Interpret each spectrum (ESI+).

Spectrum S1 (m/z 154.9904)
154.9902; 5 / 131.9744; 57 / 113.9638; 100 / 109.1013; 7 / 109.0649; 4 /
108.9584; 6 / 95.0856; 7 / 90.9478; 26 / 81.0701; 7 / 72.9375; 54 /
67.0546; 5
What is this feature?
Likely inorganic or metal-containing ion. Observed at 4.3 min.

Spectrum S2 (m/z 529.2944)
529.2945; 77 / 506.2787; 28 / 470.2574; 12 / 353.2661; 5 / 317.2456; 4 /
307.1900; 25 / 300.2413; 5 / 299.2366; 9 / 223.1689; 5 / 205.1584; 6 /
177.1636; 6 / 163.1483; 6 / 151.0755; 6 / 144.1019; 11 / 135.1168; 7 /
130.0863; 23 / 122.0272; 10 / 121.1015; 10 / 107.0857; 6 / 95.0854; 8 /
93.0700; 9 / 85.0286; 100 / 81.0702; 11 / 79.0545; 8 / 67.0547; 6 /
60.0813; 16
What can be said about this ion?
Best ion formula, uncertain: C26H45N2O7S+. This ion alone may not settle the call. Observed at 4.1 min.
Peak formulas, by exact mass: 529.2945: C26H45N2O7S+ precursor | 470.2574: C24H40NO6S+ loss of C2H5NO | 353.2661: C16H37N2O6+ | 307.1900: C18H27O4+ | 299.2366: C21H31O+ | 223.1689: C14H23O2+ | 205.1584: C14H21O+ | 177.1636: C13H21+ | 163.1483: C12H19+ | 151.0755: C9H11O2+ | 144.1019: C7H14NO2+ | 135.1168: C10H15+ | 130.0863: C6H12NO2+ | 122.0272: C3H8NO2S+ | 121.1015: C9H13+ | 107.0857: C8H11+ | 95.0854: C7H11+ | 93.0700: C7H9+ | 85.0286: C4H5O2+ | 81.0702: C6H9+ | 79.0545: C6H7+ | 67.0547: C5H7+ | 60.0813: C3H10N+

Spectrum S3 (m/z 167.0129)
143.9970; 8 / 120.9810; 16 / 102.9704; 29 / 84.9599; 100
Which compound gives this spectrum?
Likely inorganic or metal-containing ion. Observed at 4.2 min.

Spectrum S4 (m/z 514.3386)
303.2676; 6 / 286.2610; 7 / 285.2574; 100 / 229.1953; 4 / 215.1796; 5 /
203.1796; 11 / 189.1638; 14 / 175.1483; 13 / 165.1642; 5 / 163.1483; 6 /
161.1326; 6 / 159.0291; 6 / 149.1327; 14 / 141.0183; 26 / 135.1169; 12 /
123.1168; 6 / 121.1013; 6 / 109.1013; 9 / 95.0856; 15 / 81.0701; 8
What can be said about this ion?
Tentatively Pregnanediol glucuronide, CC(O)C1CCC2C3CCC4CC(OC5OC(C(=O)O)C(O)C(O)C5O)CCC4(C)C3CCC12C or a related isomer (C27H44O8, [M+NH4]+). Class: Steroids and steroid derivatives. Observed at 4.1 min.
Peak formulas, by exact mass: 303.2676: C21H35O+ | 285.2574: C21H33+ | 229.1953: C17H25+ | 215.1796: C16H23+ | 203.1796: C15H23+ | 189.1638: C14H21+ | 175.1483: C13H19+ | 165.1642: C12H21+ | 163.1483: C12H19+ | 161.1326: C12H17+ | 159.0291: C6H7O5+ | 149.1327: C11H17+ | 141.0183: C6H5O4+ | 135.1169: C10H15+ | 123.1168: C9H15+ | 121.1013: C9H13+ | 109.1013: C8H13+ | 95.0856: C7H11+ | 81.0701: C6H9+
Candidates for C27H44O8 [M+NH4]+, with the chance of each: Pregnanediol glucuronide, CC(O)C1CCC2C3CCC4CC(OC5OC(C(=O)O)C(O)C(O)C5O)CCC4(C)C3CCC12C 0.58 | CC(O)C1CCC2C3CCC4CC(OC5C(O)OC(C(=O)O)C(O)C5O)CCC4(C)C3CCC12C 0.04 | CC1CC2CC(OC3OC(C(=O)O)C(O)C(O)C3O)CCC2(C)C2CCC3(C)C(CCC3(C)O)C12 0.03 | CC(OC1OC(C(=O)O)C(O)C(O)C1O)C1CCC2C3CCC4CC(O)CCC4(C)C3CCC12C (in silico) 0.03 | none of these 0.32

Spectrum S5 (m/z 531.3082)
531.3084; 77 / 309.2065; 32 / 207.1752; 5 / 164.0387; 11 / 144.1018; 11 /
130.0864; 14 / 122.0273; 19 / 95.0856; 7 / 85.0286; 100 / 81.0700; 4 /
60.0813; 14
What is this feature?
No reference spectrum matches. Formula candidates: C26H47N2O7S+, score 0.09. By mass alone: 95.0856 C7H11+, 85.0286 C4H5O2+, 60.0813 C3H10N+. Often a marker: 85.0286 (the acylcarnitine marker); isomers are possible. Observed at 4.4 min.

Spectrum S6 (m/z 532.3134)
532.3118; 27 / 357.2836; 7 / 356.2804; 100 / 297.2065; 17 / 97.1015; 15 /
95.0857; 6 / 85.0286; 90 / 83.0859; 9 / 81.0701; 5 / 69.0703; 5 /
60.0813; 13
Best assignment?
Best ion formula, uncertain: C26H46NO10+. Observed at 4.2 min.
Peak formulas, by exact mass: 532.3118: C26H46NO10+ precursor | 356.2804: C20H38NO4+ | 297.2065: C17H29O4+ | 97.1015: C7H13+ | 95.0857: C7H11+ | 85.0286: C4H5O2+ | 83.0859: C6H11+ | 81.0701: C6H9+ | 69.0703: C5H9+ | 60.0813: C3H10N+

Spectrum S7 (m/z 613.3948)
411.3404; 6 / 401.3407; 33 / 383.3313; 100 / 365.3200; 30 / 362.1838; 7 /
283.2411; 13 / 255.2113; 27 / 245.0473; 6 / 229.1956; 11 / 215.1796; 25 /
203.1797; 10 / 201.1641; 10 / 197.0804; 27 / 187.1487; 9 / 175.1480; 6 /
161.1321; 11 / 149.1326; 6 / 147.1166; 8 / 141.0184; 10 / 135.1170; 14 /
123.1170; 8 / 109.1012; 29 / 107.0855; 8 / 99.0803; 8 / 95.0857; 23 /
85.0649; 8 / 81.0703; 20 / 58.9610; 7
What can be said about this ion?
Best ion formula, uncertain: C33H57O10+. Class: Steroids and steroid derivatives. Observed at 4.2 min.
Peak formulas, by exact mass: 401.3407: C27H45O2+ | 383.3313: C27H43O+ | 283.2411: C21H31+ | 255.2113: C19H27+ | 229.1956: C17H25+ | 215.1796: C16H23+ | 203.1797: C15H23+ | 201.1641: C15H21+ | 197.0804: C10H13O4+ | 187.1487: C14H19+ | 175.1480: C13H19+ | 161.1321: C12H17+ | 149.1326: C11H17+ | 147.1166: C11H15+ | 141.0184: C6H5O4+ | 135.1170: C10H15+ | 123.1170: C9H15+ | 109.1012: C8H13+ | 107.0855: C8H11+ | 99.0803: C6H11O+ | 95.0857: C7H11+ | 85.0649: C5H9O+ | 81.0703: C6H9+

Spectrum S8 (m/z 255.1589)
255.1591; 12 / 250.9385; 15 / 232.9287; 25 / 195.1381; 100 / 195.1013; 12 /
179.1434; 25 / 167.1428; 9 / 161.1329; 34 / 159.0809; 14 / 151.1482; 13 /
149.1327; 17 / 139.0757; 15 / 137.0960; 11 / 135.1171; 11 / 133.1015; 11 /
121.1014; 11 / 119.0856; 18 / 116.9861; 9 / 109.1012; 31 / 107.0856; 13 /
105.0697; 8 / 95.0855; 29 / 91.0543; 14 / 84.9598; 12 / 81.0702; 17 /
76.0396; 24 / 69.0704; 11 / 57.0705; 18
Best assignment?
Best ion formula, uncertain: C14H23O4+. Observed at 4.2 min.
Peak formulas, by exact mass: 255.1591: C14H23O4+ precursor | 195.1381: C12H19O2+ loss of C2H4O2 | 195.1013: C11H15O3+ loss of C3H8O | 179.1434: C12H19O+ loss of C2H4O3 | 167.1428: C11H19O+ loss of C3H4O3 | 161.1329: C12H17+ loss of C2H6O4 | 159.0809: C11H11O+ loss of C3H12O3 | 151.1482: C11H19+ | 149.1327: C11H17+ | 139.0757: C8H11O2+ | 137.0960: C9H13O+ | 135.1171: C10H15+ | 133.1015: C10H13+ | 121.1014: C9H13+ | 119.0856: C9H11+ | 109.1012: C8H13+ | 107.0856: C8H11+ | 105.0697: C8H9+ | 95.0855: C7H11+ | 91.0543: C7H7+ | 81.0702: C6H9+ | 69.0704: C5H9+ | 57.0705: C4H9+
Candidates for C14H22O4 [M+H]+, with the chance of each: CC(=O)OCC1C(C)C=CC(C)C1COC(C)=O 0.10 | none of these 0.90

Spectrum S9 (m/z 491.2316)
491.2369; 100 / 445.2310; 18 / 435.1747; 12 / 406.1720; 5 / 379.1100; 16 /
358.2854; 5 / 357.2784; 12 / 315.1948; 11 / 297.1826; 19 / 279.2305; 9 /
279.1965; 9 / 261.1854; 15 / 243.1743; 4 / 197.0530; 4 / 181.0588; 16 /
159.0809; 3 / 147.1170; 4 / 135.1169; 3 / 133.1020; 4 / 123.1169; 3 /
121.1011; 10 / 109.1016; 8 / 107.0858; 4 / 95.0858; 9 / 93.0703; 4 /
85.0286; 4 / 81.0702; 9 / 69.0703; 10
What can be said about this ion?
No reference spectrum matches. Formula: undetermined. By mass alone: 147.1170 C11H15+, 135.1169 C10H15+, 133.1020 C10H13+, 123.1169 C9H15+, 121.1011 C9H13+, 109.1016 C8H13+, 107.0858 C8H11+, 95.0858 C7H11+, 93.0703 C7H9+, 85.0286 C4H5O2+, 81.0702 C6H9+, 69.0703 C5H9+. Observed at 4.2 min.

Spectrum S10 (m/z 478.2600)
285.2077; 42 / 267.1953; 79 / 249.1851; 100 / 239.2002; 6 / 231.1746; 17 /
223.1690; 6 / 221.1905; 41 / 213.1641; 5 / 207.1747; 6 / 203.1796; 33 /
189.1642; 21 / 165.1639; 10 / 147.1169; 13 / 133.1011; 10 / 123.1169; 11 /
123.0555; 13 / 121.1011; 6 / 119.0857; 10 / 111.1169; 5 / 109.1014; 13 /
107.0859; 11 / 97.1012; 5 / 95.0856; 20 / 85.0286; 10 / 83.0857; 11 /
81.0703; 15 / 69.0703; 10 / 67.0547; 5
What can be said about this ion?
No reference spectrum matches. Formula candidates: C29H36NO5+, score 0.65; C26H40NO5S+, score 0.14. Top candidate: [M+H]+ of C29H35NO5. Assuming C29H36NO5+: main product ions: 285.2077 C16H29O4+, 267.1953 C16H27O3+, 249.1851 C16H25O2+, 239.2002 C15H27O2+, 231.1746 C16H23O+, 223.1690 C14H23O2+, 221.1905 C15H25O+, 213.1641 C16H21+, 207.1747 C14H23O+, 203.1796 C15H23+, 189.1642 C14H21+, 165.1639 C12H21+, 147.1169 C11H15+, 133.1011 C10H13+, 123.1169 C9H15+, 121.1011 C9H13+, 119.0857 C9H11+, 111.1169 C8H15+, 109.1014 C8H13+, 107.0859 C8H11+, 97.1012 C7H13+, 95.0856 C7H11+, 85.0286 C4H5O2+, 83.0857 C6H11+, 81.0703 C6H9+, 69.0703 C5H9+, 67.0547 C5H7+. Observed at 4.3 min.

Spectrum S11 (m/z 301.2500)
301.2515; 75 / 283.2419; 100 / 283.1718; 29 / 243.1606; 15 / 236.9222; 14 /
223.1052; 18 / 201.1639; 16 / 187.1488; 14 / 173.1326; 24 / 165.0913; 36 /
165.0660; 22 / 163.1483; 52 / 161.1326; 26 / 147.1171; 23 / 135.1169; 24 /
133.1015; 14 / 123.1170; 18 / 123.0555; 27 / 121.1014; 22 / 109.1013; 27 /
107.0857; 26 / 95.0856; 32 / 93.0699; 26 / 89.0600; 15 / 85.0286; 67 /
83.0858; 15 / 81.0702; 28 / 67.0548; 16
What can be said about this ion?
Best ion formula, uncertain: C21H33O+. Observed at 4.3 min.
Peak formulas, by exact mass: 301.2515: C21H33O+ precursor | 283.2419: C21H31+ loss of H2O | 201.1639: C15H21+ | 187.1488: C14H19+ | 173.1326: C13H17+ | 163.1483: C12H19+ | 161.1326: C12H17+ | 147.1171: C11H15+ | 135.1169: C10H15+ | 133.1015: C10H13+ | 123.1170: C9H15+ | 121.1014: C9H13+ | 109.1013: C8H13+ | 107.0857: C8H11+ | 95.0856: C7H11+ | 93.0699: C7H9+ | 83.0858: C6H11+ | 81.0702: C6H9+ | 67.0548: C5H7+

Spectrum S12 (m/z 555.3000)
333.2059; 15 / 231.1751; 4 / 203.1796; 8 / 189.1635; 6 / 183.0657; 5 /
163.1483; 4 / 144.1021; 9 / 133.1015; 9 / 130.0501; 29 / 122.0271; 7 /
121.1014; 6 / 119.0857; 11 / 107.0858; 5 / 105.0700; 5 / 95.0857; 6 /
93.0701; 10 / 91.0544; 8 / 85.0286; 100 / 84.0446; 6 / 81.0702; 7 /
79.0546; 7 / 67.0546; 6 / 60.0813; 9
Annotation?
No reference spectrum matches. Formula: undetermined. By mass alone: 144.1021 C7H14NO2+, 133.1015 C10H13+, 130.0501 C5H8NO3+, 121.1014 C9H13+, 119.0857 C9H11+, 107.0858 C8H11+, 105.0700 C8H9+, 95.0857 C7H11+, 93.0701 C7H9+, 91.0544 C7H7+, 85.0286 C4H5O2+, 84.0446 C4H6NO+, 81.0702 C6H9+, 79.0546 C6H7+, 67.0546 C5H7+, 60.0813 C3H10N+. Often a marker: 85.0286 (the acylcarnitine marker); isomers are possible. Observed at 4.3 min.

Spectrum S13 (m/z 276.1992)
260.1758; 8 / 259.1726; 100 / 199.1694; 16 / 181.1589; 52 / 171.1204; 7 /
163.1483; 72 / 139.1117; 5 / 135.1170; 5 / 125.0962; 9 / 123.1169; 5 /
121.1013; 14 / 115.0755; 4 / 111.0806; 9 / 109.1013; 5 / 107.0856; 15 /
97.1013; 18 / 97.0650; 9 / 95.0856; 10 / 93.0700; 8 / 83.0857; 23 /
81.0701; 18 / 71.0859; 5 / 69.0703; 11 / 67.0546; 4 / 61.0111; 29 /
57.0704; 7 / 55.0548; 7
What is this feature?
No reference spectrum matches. Formula candidates: C14H30NO2S+, score 0.88. Top candidate: [M+H]+ of C14H29NO2S. Assuming C14H30NO2S+: fragment formulas: 259.1726 C14H27O2S+, 199.1694 C12H23O2+, 181.1589 C12H21O+, 171.1204 C10H19S+, 163.1483 C12H19+, 139.1117 C9H15O+, 135.1170 C10H15+, 125.0962 C8H13O+, 123.1169 C9H15+, 121.1013 C9H13+, 115.0755 C6H11O2+, 111.0806 C7H11O+, 109.1013 C8H13+, 107.0856 C8H11+, 97.1013 C7H13+, 97.0650 C6H9O+, 95.0856 C7H11+, 93.0700 C7H9+, 83.0857 C6H11+, 81.0701 C6H9+, 71.0859 C5H11+, 69.0703 C5H9+, 67.0546 C5H7+, 61.0111 C2H5S+, 57.0704 C4H9+, 55.0548 C4H7+. Precursor loses NH3 to 259.1726. Observed at 4.2 min.

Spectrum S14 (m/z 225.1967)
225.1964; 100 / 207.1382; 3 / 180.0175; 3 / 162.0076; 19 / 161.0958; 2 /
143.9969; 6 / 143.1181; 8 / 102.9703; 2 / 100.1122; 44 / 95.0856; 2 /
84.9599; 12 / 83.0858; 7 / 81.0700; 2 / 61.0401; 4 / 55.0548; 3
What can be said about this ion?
Likely Dicyclohexylurea, O=C(NC1CCCCC1)NC1CCCCC1 (C13H24N2O, [M+H]+). Class: Organic carbonic acids and derivatives. Observed at 4.2 min.
Peak formulas, by exact mass: 225.1964: C13H25N2O+ precursor | 143.1181: C7H15N2O+ (*NC(=O)NC1CCCCC1) | 100.1122: C6H14N+ (*NC1CCCCC1) | 95.0856: C7H11+ | 83.0858: C6H11+ (*C1CCCCC1) | 81.0700: C6H9+ | 55.0548: C4H7+
Candidates for C13H24N2O [M+H]+, with the chance of each: Dicyclohexylurea, O=C(NC1CCCCC1)NC1CCCCC1 0.90 | none of these 0.10

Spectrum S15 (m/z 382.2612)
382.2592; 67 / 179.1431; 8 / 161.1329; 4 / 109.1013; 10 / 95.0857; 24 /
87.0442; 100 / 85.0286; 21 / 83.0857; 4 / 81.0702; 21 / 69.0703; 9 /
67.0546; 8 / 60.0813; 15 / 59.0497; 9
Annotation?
Likely formula C21H35NO5 ([M+H]+, ion C21H36NO5+). Class: Fatty Acyls. Observed at 4.3 min.
Peak formulas, by exact mass: 382.2592: C21H36NO5+ precursor | 179.1431: C12H19O+ | 161.1329: C12H17+ | 109.1013: C8H13+ | 95.0857: C7H11+ | 87.0442: C4H7O2+ | 85.0286: C4H5O2+ | 83.0857: C6H11+ | 81.0702: C6H9+ | 69.0703: C5H9+ | 67.0546: C5H7+ | 60.0813: C3H10N+ | 59.0497: C3H7O+

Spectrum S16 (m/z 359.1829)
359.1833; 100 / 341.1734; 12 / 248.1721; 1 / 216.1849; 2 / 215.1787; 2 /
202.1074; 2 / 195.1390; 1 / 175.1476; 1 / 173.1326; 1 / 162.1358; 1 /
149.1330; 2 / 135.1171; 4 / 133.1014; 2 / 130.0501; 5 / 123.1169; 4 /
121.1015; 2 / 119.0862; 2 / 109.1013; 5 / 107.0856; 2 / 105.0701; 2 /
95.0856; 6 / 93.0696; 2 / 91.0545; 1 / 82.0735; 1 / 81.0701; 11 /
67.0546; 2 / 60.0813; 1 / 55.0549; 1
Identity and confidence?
Likely formula C19H28O5 ([M+Na]+, ion C19H28NaO5+). Observed at 4.3 min.
Peak formulas, by exact mass: 359.1833: C19H28NaO5+ precursor | 341.1734: C19H26NaO4+ loss of H2O | 215.1787: C16H23+ | 195.1390: C12H19O2+ | 175.1476: C13H19+ | 173.1326: C13H17+ | 149.1330: C11H17+ | 135.1171: C10H15+ | 133.1014: C10H13+ | 123.1169: C9H15+ | 121.1015: C9H13+ | 119.0862: C9H11+ | 109.1013: C8H13+ | 107.0856: C8H11+ | 105.0701: C8H9+ | 95.0856: C7H11+ | 93.0696: C7H9+ | 91.0545: C7H7+ | 81.0701: C6H9+ | 67.0546: C5H7+ | 55.0549: C4H7+

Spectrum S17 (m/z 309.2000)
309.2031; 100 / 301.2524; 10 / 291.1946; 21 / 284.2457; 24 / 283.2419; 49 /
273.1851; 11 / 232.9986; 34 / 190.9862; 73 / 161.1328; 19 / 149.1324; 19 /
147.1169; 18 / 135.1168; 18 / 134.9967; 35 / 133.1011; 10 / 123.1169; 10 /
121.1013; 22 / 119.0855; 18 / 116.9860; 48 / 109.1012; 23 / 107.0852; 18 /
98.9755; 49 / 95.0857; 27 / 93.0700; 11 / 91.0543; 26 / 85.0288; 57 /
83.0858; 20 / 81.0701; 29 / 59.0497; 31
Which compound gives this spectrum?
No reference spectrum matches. Formula: undetermined. By mass alone: 161.1328 C12H17+, 149.1324 C11H17+, 147.1169 C11H15+, 135.1168 C10H15+, 133.1011 C10H13+, 123.1169 C9H15+, 121.1013 C9H13+, 119.0855 C9H11+, 109.1012 C8H13+, 107.0852 C8H11+, 95.0857 C7H11+, 93.0700 C7H9+, 91.0543 C7H7+, 85.0288 C4H5O2+, 83.0858 C6H11+, 81.0701 C6H9+, 59.0497 C3H7O+. Often a marker: 91.0543 (benzyl or tropylium); isomers are possible. Observed at 4.3 min.

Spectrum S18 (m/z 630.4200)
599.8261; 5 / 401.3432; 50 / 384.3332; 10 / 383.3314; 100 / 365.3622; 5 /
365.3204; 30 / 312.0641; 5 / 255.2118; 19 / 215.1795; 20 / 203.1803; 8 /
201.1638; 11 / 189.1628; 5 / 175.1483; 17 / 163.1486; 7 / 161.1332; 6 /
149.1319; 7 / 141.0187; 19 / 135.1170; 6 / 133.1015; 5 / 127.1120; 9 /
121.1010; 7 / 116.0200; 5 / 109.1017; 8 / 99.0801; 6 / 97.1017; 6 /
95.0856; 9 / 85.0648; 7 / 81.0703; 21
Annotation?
Likely formula C33H56O10 ([M+NH4]+, ion C33H60NO10+). Class: Steroids and steroid derivatives. Observed at 4.2 min.
Peak formulas, by exact mass: 401.3432: C27H45O2+ | 255.2118: C19H27+ | 215.1795: C16H23+ | 203.1803: C15H23+ | 201.1638: C15H21+ | 175.1483: C13H19+ | 163.1486: C12H19+ | 161.1332: C12H17+ | 149.1319: C11H17+ | 141.0187: C6H5O4+ | 135.1170: C10H15+ | 133.1015: C10H13+ | 127.1120: C8H15O+ | 121.1010: C9H13+ | 109.1017: C8H13+ | 99.0801: C6H11O+ | 97.1017: C7H13+ | 95.0856: C7H11+ | 85.0648: C5H9O+ | 81.0703: C6H9+

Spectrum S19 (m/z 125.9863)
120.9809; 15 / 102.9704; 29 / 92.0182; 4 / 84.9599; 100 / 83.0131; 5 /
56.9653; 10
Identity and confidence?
Likely calcium adduct ion: CaC3H4NO2+. Observed at 4.2 min.

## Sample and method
Species: Homo sapiens
MS platform: Q Exactive
Preparation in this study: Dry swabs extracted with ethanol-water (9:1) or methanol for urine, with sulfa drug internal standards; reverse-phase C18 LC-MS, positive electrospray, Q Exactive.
Sample metadata: extract: methanol; clinical group: healthy; material: urine; method: C18 positive ESI, Q Exactive
Data set: Amerindians UrbanizationGradient
